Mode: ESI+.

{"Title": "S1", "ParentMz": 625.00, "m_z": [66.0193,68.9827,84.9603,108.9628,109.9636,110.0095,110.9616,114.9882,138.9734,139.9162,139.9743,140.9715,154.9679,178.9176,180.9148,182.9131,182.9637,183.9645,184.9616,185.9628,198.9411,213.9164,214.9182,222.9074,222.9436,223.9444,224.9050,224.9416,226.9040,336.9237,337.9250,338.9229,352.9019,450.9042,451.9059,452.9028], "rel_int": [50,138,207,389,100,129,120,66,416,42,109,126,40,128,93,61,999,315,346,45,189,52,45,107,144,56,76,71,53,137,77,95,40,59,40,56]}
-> Likely inorganic or metal-containing ion. Observed at 22 s.

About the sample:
Source given for the study: cover crops
Preparation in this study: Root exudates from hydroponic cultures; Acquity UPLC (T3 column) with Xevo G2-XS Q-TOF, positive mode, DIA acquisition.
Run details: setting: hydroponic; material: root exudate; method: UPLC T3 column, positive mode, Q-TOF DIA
Title: CoverCrop RootExudates LCMS/MS DIA
Tags: cover crops, root exudates
MassIVE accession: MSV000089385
